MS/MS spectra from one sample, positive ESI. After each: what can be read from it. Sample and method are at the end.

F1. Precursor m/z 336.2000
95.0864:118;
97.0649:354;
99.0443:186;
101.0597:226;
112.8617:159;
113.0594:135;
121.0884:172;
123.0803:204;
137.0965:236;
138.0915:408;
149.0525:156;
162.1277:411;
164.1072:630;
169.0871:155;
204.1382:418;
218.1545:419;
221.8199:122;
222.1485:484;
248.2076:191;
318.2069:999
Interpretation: Ion formula probably C15H30NO7+. This spectrum alone may not be enough to confirm it. Observed at 215 s.
Assigned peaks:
- 222.1485 C13H20NO2+
- 218.1545 C14H20NO+
- 204.1382 C13H18NO+
- 164.1072 C10H14NO+
- 162.1277 C11H16N+
- 137.0965 C9H13O+
- 123.0803 C8H11O+
- 113.0594 C6H9O2+
- 101.0597 C5H9O2+
- 99.0443 C5H7O2+
- 97.0649 C6H9O+
- 95.0864 C7H11+

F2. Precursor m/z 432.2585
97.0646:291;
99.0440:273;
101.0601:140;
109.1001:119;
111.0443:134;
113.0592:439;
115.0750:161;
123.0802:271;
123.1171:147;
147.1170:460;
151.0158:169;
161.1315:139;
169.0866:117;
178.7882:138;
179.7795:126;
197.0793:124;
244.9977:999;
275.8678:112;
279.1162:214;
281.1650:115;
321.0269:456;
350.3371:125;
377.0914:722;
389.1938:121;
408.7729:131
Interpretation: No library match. No formula scored well. Low-mass fragments fit 147.1170 C11H15+, 123.1171 C9H15+, 123.0802 C8H11O+, 115.0750 C6H11O2+, 113.0592 C6H9O2+, 111.0443 C6H7O2+, 101.0601 C5H9O2+, 99.0440 C5H7O2+, 97.0646 C6H9O+. Observed at 214 s.

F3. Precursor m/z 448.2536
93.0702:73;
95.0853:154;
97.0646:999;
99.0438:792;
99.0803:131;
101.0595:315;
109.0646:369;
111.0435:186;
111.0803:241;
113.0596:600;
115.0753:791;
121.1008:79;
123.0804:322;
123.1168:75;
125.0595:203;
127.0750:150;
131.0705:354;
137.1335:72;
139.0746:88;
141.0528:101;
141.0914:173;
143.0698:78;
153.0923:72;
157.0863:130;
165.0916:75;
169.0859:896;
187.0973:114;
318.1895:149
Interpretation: Ion formula probably C21H38NO9+. Observed at 212 s.
Assigned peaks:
- 187.0973 C9H15O4+
- 169.0859 C9H13O3+
- 165.0916 C10H13O2+
- 157.0863 C8H13O3+
- 143.0698 C7H11O3+
- 141.0914 C8H13O2+
- 139.0746 C8H11O2+
- 131.0705 C6H11O3+
- 127.0750 C7H11O2+
- 125.0595 C7H9O2+
- 123.1168 C9H15+
- 123.0804 C8H11O+
- 121.1008 C9H13+
- 115.0753 C6H11O2+
- 113.0596 C6H9O2+
- 111.0803 C7H11O+
- 111.0435 C6H7O2+
- 109.0646 C7H9O+
- 101.0595 C5H9O2+
- 99.0803 C6H11O+
- 99.0438 C5H7O2+
- 97.0646 C6H9O+
- 95.0853 C7H11+
- 93.0702 C7H9+

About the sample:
Source: Homo sapiens
MS platform: LTQ Orbitrap Velos
Material: hepatocarcinoma cell line cells
Extract: chloroform/methanol lipid phase (MPLEx)
Time: 0 h
Method: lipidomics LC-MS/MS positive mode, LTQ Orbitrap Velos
Treatment: Ebola virus infection
Dataset: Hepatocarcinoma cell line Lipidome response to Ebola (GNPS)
Tags: omics, lipidomics, Ebola
